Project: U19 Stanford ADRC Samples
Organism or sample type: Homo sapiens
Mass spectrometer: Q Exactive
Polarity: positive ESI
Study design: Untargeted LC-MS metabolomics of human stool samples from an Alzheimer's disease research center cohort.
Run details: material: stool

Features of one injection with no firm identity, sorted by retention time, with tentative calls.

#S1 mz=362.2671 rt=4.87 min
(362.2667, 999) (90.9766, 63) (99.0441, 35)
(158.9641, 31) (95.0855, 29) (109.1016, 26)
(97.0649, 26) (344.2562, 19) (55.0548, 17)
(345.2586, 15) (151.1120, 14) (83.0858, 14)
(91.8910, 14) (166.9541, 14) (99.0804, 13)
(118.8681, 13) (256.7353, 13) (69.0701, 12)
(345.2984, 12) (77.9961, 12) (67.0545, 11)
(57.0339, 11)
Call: Tentative composition C20H37NNaO3+. Another ion of the same compound would help confirm this.

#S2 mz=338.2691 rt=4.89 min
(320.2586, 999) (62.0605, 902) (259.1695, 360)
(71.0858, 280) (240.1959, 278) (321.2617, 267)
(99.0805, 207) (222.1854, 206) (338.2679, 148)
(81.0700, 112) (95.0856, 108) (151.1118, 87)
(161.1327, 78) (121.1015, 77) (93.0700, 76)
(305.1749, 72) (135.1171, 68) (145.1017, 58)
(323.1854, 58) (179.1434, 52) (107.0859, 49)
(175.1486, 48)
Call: Likely the lipid NAE 18:3;O (C20H35NO3, [M+H]+).

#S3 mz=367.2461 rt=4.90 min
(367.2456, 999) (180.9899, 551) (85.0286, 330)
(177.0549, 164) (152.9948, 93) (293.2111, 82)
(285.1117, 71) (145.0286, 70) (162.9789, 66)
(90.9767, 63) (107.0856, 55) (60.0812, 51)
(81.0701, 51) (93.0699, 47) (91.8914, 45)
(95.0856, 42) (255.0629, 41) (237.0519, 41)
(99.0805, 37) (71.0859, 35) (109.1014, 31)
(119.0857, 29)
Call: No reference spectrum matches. No confident formula. By mass alone: 107.0856 C8H11+, 85.0286 C4H5O2+, 60.0812 C3H10N+.

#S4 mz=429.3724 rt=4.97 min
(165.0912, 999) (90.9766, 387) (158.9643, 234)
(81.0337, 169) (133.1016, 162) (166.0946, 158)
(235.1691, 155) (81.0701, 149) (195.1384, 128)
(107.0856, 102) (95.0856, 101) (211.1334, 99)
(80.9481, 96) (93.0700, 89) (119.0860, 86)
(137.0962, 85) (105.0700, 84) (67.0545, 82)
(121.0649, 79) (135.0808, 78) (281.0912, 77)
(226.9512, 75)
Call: Tentative composition C29H49O2+.

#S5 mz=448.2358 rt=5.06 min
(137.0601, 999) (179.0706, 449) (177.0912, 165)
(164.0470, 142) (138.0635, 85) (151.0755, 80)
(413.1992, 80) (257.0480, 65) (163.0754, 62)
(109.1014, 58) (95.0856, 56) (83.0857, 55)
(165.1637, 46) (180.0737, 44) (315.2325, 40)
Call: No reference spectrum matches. No confident formula. By mass alone: 137.0601 C8H9O2+, 109.1014 C8H13+, 95.0856 C7H11+.

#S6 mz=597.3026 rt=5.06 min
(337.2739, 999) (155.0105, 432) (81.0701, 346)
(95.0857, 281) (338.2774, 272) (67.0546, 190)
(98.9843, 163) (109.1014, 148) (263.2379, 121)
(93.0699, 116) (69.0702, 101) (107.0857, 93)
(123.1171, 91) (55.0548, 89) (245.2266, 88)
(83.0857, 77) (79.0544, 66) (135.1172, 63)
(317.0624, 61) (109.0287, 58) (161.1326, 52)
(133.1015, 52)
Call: Tentatively the lipid LPI 18:2 (C27H49O12P, [M+H]+).

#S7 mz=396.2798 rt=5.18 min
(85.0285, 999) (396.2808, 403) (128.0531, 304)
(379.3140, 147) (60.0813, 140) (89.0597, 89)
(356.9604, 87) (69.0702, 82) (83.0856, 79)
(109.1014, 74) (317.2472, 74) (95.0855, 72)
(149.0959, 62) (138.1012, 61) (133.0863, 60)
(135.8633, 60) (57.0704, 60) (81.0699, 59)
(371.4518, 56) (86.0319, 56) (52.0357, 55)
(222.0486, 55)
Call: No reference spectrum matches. No confident formula. By mass alone: 89.0597 C4H9O2+, 85.0285 C4H5O2+, 60.0813 C3H10N+.

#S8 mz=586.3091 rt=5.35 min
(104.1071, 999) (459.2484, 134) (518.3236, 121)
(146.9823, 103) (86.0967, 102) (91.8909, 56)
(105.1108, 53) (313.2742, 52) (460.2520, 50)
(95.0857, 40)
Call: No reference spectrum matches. No confident formula. By mass alone: 104.1071 C5H14NO+, 86.0967 C5H12N+.
